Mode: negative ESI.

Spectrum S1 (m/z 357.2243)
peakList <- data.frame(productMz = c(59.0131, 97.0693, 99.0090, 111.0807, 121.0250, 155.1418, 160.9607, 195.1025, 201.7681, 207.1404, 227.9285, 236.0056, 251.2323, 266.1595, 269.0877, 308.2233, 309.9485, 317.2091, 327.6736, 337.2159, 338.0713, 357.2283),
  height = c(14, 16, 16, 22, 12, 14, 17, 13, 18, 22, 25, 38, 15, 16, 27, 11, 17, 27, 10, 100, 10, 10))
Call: Precursor loses HF to 337.2159. The spectrum may be mixed. RT 1.0 min. Energy setting: 20.

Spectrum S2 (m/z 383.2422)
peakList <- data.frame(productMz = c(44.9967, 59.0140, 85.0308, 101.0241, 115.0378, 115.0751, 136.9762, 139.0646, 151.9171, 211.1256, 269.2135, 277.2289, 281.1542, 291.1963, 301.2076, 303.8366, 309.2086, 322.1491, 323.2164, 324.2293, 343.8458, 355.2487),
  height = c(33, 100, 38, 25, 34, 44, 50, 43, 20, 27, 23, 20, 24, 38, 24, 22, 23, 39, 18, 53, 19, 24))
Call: Unknown. The spectrum may be mixed. RT 1.0 min. Energy setting: 20.

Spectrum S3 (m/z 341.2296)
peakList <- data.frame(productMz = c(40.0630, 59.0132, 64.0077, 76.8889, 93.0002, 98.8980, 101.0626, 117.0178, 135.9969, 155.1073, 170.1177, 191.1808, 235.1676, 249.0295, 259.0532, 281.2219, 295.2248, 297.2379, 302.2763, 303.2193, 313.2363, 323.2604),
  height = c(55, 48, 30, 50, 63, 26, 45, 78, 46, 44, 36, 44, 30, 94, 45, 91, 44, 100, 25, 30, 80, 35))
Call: Precursor loses CO to 313.2363, CO2 to 297.2379, CH2O2 to 295.2248. RT 1.1 min. Energy setting: 20.

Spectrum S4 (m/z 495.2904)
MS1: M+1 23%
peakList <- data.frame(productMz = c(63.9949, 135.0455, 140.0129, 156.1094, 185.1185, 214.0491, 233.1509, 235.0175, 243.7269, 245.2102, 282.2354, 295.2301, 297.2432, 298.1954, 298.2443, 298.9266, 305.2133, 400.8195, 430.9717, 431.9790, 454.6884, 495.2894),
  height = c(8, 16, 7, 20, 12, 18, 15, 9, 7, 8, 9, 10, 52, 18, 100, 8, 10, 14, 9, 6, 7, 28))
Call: Formula candidates: C22H43N2O10- 0.10. RT 1.2 min. Energy setting: 20.

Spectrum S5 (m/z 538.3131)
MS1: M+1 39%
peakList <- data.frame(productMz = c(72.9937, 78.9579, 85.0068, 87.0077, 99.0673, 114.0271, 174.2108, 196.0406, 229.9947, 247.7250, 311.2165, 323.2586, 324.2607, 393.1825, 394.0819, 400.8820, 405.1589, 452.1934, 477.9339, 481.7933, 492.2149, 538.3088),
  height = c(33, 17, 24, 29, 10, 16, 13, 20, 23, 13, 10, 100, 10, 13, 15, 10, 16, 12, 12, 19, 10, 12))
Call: Unassigned. RT 1.4 min. Energy setting: 20.

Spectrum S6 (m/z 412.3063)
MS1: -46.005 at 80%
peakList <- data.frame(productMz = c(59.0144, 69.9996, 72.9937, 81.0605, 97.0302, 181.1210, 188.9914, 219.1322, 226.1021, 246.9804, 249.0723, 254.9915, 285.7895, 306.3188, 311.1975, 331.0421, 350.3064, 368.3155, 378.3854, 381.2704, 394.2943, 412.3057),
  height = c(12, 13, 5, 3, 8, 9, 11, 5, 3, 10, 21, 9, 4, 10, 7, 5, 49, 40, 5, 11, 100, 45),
  ann = c("C2H3O2-", NA, "C2HO3-", NA, "C5H5O2-", "C11H17O2-", NA, NA, NA, NA, NA, NA, NA, "C21H40N-", NA, NA, "C22H40NO2- (CH2O3 lost)", "C22H42NO3- (CO2 lost)", NA, NA, "C23H40NO4- (H2O lost)", "C23H42NO5- (precursor)"))
Call: Tentative composition C23H42NO5-. RT 2.3 min. Energy setting: 20.

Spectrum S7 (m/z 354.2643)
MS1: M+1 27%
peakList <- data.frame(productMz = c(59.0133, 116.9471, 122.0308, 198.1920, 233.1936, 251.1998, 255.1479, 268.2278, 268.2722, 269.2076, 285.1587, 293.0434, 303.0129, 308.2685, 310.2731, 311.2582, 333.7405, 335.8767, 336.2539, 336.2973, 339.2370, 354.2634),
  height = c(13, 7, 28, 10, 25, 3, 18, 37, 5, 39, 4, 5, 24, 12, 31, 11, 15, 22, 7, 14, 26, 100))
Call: Precursor loses H2O to 336.2539, HNCO to 311.2582, CO2 to 310.2731. RT 2.3 min. Energy setting: 20.

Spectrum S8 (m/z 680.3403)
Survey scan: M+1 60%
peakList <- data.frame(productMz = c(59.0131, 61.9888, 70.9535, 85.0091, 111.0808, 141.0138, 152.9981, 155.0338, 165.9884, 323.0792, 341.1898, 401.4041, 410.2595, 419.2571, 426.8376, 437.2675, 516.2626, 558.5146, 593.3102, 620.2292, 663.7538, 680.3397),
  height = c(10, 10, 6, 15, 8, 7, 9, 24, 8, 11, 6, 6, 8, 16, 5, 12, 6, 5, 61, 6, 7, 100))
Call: No confident match or formula. RT 2.6 min. Energy setting: 20.

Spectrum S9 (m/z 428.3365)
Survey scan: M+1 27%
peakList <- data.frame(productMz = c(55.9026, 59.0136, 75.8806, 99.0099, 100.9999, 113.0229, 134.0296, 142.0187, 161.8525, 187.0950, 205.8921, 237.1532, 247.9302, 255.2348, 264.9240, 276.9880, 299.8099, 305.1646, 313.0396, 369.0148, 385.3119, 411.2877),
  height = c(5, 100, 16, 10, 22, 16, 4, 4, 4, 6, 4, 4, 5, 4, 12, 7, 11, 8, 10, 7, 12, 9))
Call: Unknown. RT 2.6 min. Energy setting: 20.

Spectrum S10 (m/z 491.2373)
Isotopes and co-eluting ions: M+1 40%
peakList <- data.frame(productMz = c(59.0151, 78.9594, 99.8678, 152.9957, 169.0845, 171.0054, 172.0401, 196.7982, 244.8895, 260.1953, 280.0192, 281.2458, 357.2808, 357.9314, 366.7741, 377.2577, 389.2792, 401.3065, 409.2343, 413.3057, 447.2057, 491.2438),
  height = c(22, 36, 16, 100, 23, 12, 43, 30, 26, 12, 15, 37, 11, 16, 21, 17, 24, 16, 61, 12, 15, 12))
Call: No confident match or formula. RT 2.6 min. Energy setting: 20.

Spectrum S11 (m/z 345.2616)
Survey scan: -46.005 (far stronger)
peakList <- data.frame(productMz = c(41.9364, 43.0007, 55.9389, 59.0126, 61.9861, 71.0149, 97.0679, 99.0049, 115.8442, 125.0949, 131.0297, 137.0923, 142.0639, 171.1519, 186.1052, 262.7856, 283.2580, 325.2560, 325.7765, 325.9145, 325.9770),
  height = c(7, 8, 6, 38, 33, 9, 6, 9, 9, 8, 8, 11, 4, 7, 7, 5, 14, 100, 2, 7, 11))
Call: Precursor loses HF to 325.2560. RT 2.7 min. Energy setting: 20.

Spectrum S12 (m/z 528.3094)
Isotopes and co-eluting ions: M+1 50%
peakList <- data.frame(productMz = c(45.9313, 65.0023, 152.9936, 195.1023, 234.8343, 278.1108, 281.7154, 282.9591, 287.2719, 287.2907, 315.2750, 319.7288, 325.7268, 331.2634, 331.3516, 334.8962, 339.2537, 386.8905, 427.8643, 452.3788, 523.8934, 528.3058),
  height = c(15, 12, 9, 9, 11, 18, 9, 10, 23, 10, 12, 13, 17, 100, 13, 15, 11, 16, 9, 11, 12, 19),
  ann = c(NA, "C4HO-", NA, "C11H15O3-", NA, NA, NA, NA, "C21H35-", NA, NA, NA, NA, "C22H35O2-", NA, NA, "C20H35O4-", NA, NA, NA, NA, "C27H47NO7P- (precursor)"))
Call: Tentative composition C27H47NO7P-. RT 2.8 min. Energy setting: 20.

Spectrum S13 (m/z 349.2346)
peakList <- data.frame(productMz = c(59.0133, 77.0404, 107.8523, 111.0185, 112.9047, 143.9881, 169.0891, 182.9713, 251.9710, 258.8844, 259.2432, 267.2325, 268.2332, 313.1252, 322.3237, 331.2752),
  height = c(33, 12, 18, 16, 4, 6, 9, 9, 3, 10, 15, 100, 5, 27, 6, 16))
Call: Formula candidates: C21H33O4- 0.09. RT 2.8 min. Energy setting: 20.

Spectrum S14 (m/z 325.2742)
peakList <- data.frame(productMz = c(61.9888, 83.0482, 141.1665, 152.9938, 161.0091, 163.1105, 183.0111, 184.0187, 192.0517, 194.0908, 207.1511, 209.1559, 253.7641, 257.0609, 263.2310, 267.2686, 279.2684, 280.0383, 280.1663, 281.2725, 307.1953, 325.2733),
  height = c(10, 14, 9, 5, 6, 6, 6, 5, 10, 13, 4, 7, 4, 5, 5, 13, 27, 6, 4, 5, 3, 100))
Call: Tentative composition C20H37O3-. The spectrum may be mixed. RT 2.9 min. Energy setting: 20.

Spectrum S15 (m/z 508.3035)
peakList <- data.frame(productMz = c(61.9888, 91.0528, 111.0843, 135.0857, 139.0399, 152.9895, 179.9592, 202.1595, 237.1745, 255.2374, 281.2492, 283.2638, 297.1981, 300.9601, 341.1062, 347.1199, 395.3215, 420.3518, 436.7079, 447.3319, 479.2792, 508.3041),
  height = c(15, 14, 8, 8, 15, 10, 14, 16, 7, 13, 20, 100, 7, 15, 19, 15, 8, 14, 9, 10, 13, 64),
  ann = c(NA, NA, NA, NA, "C7H7O3-", NA, NA, "C14H20N-", NA, NA, "C18H33O2-", "C18H35O2-", NA, NA, NA, NA, NA, NA, NA, NA, "C23H44O8P- (CH3N lost)", "C24H47NO8P- (precursor)"))
Call: Tentative composition C24H47NO8P-. RT 3.0 min. Energy setting: 20.

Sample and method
Organism listed for the study: Mesocricetus auratus
Acquired on: Agilent 6545 QTOF
This injection: chromatography: Reversed phase; Agilent InfinityLab Poroshell 120 EC-C18 (100 x 3mm,2.7um); material: Brain
Title: Advanced Lipidomics Using UHPLC-ESI-QTOF-MS/MS Reveals Novel Lipids in Hibernating Syrian Hamsters
Accession: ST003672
